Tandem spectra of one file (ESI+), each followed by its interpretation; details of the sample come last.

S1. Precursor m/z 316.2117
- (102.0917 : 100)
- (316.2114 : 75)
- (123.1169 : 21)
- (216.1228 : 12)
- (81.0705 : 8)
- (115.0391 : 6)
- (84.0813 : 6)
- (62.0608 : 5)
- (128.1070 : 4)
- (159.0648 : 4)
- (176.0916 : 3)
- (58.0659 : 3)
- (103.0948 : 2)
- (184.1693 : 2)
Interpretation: Ion C16H30NO5+, likely [M+H]+ of C16H29NO5; structure open. Likely class: Fatty Acyls. Estimated probability 0.90. Eluted at 99 s.
Possible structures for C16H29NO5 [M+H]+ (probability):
  COC(=O)CCC(=O)OCCN1C(C)(C)CC(O)CC1(C)C, p=0.11
  CC1(C)CC(OC(=O)CCCC(=O)O)CC(C)(C)N1CCO (in silico), p=0.03
  COC(=O)CCC(=O)OC1CC(C)(C)N(CCO)C(C)(C)C1 (in silico), p=0.03
  not listed, p=0.83
Peak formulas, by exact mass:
  316.2114 C16H30NO5+ (precursor)
  216.1228 C10H18NO4+
  128.1070 C7H14NO+
  123.1169 C9H15+
  115.0391 C5H7O3+
  102.0917 C5H12NO+
  84.0813 C5H10N+
  81.0705 C6H9+
  62.0608 C2H8NO+

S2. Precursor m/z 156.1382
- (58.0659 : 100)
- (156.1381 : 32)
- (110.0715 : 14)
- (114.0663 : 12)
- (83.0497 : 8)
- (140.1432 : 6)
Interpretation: Likely Triacetonamine, CC1(C)CC(=O)CC(C)(C)N1 (C9H17NO, [M+H]+). Likely class: Piperidines. Estimated probability 0.84. Eluted at 99 s.
Possible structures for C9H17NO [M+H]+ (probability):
  Triacetonamine, CC1(C)CC(=O)CC(C)(C)N1, p=0.84
  not listed, p=0.16
Peak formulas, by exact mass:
  156.1381 C9H18NO+ (precursor)
  83.0497 C5H7O+
  58.0659 C3H8N+

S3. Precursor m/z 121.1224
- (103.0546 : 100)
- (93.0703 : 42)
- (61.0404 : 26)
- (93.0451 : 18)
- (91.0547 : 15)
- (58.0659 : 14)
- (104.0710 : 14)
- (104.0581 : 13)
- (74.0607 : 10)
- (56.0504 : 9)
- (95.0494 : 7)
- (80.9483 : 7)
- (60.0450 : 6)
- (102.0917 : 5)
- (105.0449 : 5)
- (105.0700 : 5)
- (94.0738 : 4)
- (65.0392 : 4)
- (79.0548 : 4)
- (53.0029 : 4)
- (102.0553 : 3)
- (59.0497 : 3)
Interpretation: Not annotated. Eluted at 100 s.

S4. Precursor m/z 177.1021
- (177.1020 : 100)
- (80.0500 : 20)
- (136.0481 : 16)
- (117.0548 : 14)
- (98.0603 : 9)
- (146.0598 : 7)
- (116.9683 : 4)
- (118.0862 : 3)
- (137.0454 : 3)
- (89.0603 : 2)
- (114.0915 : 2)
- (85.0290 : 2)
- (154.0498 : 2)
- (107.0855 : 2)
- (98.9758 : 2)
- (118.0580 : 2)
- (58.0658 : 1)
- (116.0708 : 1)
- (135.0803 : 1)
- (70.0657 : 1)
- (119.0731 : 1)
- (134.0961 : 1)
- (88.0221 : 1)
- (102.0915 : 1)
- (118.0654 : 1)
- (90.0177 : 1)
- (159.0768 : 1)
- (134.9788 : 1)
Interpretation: Likely cotinine, CN1C(=O)CCC1c1cccnc1 (C10H12N2O, [M+H]+). Eluted at 101 s.

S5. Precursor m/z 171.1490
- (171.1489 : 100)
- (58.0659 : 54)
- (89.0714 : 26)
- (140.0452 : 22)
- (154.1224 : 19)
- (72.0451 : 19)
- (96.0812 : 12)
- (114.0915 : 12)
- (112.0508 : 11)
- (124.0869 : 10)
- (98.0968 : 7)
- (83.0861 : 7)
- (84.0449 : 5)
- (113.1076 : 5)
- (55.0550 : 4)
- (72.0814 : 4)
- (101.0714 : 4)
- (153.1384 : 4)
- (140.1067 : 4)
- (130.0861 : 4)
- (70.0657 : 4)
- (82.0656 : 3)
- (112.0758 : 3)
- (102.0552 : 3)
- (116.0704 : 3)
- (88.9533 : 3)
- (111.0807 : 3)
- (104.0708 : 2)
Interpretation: Ion C9H19N2O+, likely [M+H]+ of C9H18N2O; structure open. Estimated probability 0.73. Eluted at 101 s.
Possible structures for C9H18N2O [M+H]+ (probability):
  6-amino-N-cyclopropylhexanamide, NCCCCCC(=O)NC1CC1, p=0.11
  not listed, p=0.89
Peak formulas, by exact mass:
  171.1489 C9H19N2O+ (precursor)
  154.1224 C9H16NO+
  153.1384 C9H17N2+
  140.1067 C8H14NO+
  114.0915 C6H12NO+
  113.1076 C6H13N2+
  112.0758 C6H10NO+
  111.0807 C7H11O+
  101.0714 C4H9N2O+
  98.0968 C6H12N+
  96.0812 C6H10N+
  89.0714 C3H9N2O+
  84.0449 C4H6NO+
  83.0861 C6H11+
  82.0656 C5H8N+
  72.0814 C4H10N+
  72.0451 C3H6NO+
  70.0657 C4H8N+
  58.0659 C3H8N+
  55.0550 C4H7+

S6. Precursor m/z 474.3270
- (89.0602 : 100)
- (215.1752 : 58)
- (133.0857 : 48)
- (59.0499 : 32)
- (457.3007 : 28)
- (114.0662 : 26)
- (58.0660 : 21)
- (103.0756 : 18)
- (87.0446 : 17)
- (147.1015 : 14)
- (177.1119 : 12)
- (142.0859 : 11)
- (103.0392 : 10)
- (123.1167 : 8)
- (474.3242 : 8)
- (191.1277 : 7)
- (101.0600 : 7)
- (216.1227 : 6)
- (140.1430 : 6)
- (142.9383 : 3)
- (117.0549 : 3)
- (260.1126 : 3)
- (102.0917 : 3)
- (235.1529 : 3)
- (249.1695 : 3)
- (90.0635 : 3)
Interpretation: Best ion formula, uncertain: C21H48NO10+. Likely class: Organooxygen compounds. Estimated probability 0.78. Eluted at 101 s.
Peak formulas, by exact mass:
  474.3242 C21H48NO10+ (precursor)
  457.3007 C21H45O10+
  216.1227 C10H18NO4+
  191.1277 C9H19O4+
  177.1119 C8H17O4+
  147.1015 C7H15O3+
  133.0857 C6H13O3+
  123.1167 C9H15+
  103.0756 C5H11O2+
  103.0392 C4H7O3+
  101.0600 C5H9O2+
  89.0602 C4H9O2+
  87.0446 C4H7O2+
  59.0499 C3H7O+

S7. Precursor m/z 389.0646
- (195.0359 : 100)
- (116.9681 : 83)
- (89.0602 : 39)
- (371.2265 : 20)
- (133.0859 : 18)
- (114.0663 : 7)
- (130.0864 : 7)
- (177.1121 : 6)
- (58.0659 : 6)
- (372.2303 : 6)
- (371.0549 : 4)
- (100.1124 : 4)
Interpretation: Possibly a dimer of the ion at 195.0359. Small ions: 133.0859 C6H13O3+, 130.0864 C6H12NO2+, 114.0663 C4H8N3O+, 89.0602 C4H9O2+. Commonly read as 133.0859 (polyethylene glycol unit), 89.0602 (polyethylene glycol unit), though other structures fit. Eluted at 101 s.

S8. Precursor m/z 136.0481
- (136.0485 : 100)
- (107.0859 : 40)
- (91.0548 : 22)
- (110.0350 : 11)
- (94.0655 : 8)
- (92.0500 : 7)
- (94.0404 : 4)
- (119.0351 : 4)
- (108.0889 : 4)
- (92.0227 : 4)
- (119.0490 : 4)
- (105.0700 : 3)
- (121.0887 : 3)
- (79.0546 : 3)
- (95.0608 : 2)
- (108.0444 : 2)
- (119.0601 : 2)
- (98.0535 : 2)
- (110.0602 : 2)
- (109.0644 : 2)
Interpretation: Best ion formula, uncertain: C4H7N3NaO+. This scan alone may not settle the call. Eluted at 101 s.

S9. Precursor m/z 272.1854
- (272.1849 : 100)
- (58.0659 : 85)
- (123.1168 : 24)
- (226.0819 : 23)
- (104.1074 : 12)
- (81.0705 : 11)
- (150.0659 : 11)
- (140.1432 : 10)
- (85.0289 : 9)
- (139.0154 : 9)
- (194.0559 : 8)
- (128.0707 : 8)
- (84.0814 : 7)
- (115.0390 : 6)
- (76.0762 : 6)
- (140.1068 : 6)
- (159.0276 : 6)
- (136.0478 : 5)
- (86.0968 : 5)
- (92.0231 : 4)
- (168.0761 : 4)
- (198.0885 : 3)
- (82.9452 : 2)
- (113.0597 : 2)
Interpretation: Ion C14H26NO4+, likely [M+H]+ of C14H25NO4; structure open. Likely class: Fatty Acyls. Estimated probability 0.84. Eluted at 102 s.
Possible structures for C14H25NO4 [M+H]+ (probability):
  CC1(C)CC(OC(=O)CCCC(=O)O)CC(C)(C)N1, p=0.44
  COC(=O)CCC(=O)OC1CC(C)(C)NC(C)(C)C1, p=0.16
  CC(CC(=O)OC1CC(C)(C)NC(C)(C)C1)C(=O)O, p=0.06
  not listed, p=0.34
Peak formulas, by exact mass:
  272.1849 C14H26NO4+ (precursor)
  140.1432 C9H18N+
  140.1068 C8H14NO+
  128.0707 C6H10NO2+
  123.1168 C9H15+
  115.0390 C5H7O3+
  104.1074 C5H14NO+
  86.0968 C5H12N+
  85.0289 C4H5O2+
  84.0814 C5H10N+
  81.0705 C6H9+
  76.0762 C3H10NO+
  58.0659 C3H8N+

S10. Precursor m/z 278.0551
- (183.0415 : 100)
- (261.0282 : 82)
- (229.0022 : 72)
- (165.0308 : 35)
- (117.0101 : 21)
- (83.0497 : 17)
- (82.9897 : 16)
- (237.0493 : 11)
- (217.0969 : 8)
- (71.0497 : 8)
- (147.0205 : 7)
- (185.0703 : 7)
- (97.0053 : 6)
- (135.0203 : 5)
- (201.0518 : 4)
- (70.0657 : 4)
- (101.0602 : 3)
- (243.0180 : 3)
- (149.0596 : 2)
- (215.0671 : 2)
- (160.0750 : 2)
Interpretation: Best ion formula, uncertain: C6H18NO7P2+. Eluted at 103 s.

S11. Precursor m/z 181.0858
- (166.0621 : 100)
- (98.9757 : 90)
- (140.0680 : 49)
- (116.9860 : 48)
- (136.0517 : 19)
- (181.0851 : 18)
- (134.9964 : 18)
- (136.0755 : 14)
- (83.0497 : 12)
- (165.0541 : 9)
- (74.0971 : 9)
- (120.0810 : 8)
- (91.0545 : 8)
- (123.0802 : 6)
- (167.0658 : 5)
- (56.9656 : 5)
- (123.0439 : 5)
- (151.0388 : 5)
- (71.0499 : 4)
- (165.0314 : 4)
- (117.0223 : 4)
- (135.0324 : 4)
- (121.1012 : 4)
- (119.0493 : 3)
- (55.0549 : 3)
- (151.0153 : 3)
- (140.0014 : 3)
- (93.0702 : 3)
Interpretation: Ion formula C10H13O3+; adduct and structure open. This scan alone may not settle the call. Much of the strong signal is not assigned to this ion. Eluted at 103 s.

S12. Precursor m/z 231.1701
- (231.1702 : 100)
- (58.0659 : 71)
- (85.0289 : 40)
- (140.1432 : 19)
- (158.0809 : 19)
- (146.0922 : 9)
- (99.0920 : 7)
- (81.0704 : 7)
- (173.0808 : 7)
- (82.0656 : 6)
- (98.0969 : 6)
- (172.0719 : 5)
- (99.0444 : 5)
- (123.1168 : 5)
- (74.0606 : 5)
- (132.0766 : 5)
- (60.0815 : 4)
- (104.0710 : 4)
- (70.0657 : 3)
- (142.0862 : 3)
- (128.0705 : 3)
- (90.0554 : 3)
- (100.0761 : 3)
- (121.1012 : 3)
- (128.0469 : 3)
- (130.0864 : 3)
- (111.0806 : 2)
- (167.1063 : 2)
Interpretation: Best ion formula, uncertain: C11H23N2O3+. Estimated probability 0.59. Eluted at 103 s.
Peak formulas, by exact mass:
  231.1702 C11H23N2O3+ (precursor)
  158.0809 C7H12NO3+
  142.0862 C7H12NO2+
  140.1432 C9H18N+
  128.0705 C6H10NO2+
  123.1168 C9H15+
  104.0710 C4H10NO2+
  100.0761 C5H10NO+
  99.0920 C5H11N2+
  99.0444 C5H7O2+
  98.0969 C6H12N+
  90.0554 C3H8NO2+
  85.0289 C4H5O2+
  82.0656 C5H8N+
  81.0704 C6H9+
  74.0606 C3H8NO+
  70.0657 C4H8N+
  60.0815 C3H10N+
  58.0659 C3H8N+

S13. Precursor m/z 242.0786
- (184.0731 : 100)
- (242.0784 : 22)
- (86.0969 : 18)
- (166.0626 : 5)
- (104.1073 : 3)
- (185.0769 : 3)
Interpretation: Small ions: 86.0969 C5H12N+. Formula candidates: C12H13NNaO3+ (score 0.13, explains 77%). Eluted at 104 s.

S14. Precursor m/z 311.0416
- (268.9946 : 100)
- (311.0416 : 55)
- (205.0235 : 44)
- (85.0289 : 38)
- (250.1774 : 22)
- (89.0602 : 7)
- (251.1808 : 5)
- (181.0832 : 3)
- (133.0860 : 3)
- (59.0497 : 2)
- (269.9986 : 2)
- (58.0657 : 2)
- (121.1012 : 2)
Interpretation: Mass differences fit C3H6 to 268.9946. Small ions: 89.0602 C4H9O2+, 85.0289 C4H5O2+. Eluted at 105 s.

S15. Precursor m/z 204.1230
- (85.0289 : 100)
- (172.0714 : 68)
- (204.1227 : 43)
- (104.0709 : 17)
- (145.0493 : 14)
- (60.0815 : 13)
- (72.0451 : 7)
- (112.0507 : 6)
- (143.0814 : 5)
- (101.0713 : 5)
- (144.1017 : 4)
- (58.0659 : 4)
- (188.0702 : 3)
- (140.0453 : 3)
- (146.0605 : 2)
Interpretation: Tentatively Acetylcarnitine, CC(=O)OC(CC(=O)O)C[N+](C)(C)C or a related isomer (C9H18NO4, [M]+). Estimated probability 0.55. Eluted at 105 s.
Possible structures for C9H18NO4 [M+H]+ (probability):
  Acetylcarnitine, CC(=O)OC(CC(=O)O)C[N+](C)(C)C, p=0.30
  not listed, p=0.70
Peak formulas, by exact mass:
  204.1227 C9H18NO4+ (precursor)
  145.0493 C6H9O4+
  104.0709 C4H10NO2+
  85.0289 C4H5O2+
  72.0451 C3H6NO+
  60.0815 C3H10N+

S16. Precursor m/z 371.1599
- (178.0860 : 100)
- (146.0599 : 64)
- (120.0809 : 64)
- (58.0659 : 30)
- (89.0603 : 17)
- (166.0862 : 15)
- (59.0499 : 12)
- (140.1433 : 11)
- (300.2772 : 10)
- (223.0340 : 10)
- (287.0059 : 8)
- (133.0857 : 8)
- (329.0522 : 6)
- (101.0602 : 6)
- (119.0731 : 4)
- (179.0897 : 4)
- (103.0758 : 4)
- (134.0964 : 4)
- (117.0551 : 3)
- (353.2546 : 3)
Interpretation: Likely COC(=O)NC(Cc1ccccc1)C(=O)NC(Cc1ccccc1)C(=O)O or a close isomer (C20H22N2O5, [M+H]+). Likely class: Carboxylic acids and derivatives. Estimated probability 0.75. Eluted at 105 s.
Possible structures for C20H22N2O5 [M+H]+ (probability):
  COC(=O)NC(Cc1ccccc1)C(=O)NC(Cc1ccccc1)C(=O)O, p=0.75
  not listed, p=0.25
Peak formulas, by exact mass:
  178.0860 C10H12NO2+
  166.0862 C9H12NO2+
  146.0599 C9H8NO+
  120.0809 C8H10N+
  101.0602 C5H9O2+
  59.0499 C3H7O+
  58.0659 C3H8N+

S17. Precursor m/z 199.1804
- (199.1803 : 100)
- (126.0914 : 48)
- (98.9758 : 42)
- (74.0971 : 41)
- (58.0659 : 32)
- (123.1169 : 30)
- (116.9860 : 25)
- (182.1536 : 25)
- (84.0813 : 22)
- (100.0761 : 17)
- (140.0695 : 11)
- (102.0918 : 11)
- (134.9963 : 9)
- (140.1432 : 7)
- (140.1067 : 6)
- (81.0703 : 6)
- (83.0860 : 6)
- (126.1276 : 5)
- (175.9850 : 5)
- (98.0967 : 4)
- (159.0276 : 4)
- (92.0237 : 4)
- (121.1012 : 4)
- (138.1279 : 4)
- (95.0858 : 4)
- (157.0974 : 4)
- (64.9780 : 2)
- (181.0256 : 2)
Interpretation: Ion C11H23N2O+, likely [M+H]+ of C11H22N2O; structure open. Estimated probability 0.83. Eluted at 106 s.
Possible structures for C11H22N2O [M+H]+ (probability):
  N-(2,2,6,6-tetramethylpiperidin-4-yl)acetamide, CC(=O)NC1CC(C)(C)NC(C)(C)C1, p=0.41
  not listed, p=0.59
Peak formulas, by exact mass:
  199.1803 C11H23N2O+ (precursor)
  182.1536 C11H20NO+
  140.1432 C9H18N+
  140.1067 C8H14NO+
  138.1279 C9H16N+
  126.1276 C8H16N+
  126.0914 C7H12NO+
  123.1169 C9H15+
  121.1012 C9H13+
  102.0918 C5H12NO+
  100.0761 C5H10NO+
  98.0967 C6H12N+
  95.0858 C7H11+
  84.0813 C5H10N+
  83.0860 C6H11+
  81.0703 C6H9+
  74.0971 C4H12N+
  58.0659 C3H8N+

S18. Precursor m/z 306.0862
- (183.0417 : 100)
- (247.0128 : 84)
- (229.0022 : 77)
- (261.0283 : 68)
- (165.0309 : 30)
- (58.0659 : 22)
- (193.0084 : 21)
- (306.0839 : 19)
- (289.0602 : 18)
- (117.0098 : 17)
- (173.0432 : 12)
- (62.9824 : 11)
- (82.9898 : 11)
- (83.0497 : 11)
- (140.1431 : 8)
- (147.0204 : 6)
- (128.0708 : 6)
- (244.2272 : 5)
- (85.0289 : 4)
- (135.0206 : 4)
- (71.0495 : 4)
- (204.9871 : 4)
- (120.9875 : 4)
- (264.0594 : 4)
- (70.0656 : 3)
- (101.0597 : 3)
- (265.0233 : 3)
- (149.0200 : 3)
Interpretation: Mass differences fit NH3 to 289.0602, C2H7N to 261.0283, C3H9N to 247.0128. Small ions: 128.0708 C6H10NO2+, 83.0497 C5H7O+. Eluted at 106 s.

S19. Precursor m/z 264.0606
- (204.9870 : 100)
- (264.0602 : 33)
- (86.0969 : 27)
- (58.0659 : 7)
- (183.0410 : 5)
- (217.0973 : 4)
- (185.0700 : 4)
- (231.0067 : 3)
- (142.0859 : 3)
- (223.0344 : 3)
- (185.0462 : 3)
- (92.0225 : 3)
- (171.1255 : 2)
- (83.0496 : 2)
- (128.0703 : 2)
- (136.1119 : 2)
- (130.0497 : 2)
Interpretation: Best ion formula, uncertain: C7H16NNaO6P+. Another ion of the same compound would help confirm this. Estimated probability 0.73. Eluted at 107 s.
Peak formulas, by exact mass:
  264.0602 C7H16NNaO6P+ (precursor)
  204.9870 C4H7NaO6P+
  86.0969 C5H12N+
  58.0659 C3H8N+

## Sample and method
Organism: Homo sapiens
Mass spectrometer: Q-Exactive MS
Study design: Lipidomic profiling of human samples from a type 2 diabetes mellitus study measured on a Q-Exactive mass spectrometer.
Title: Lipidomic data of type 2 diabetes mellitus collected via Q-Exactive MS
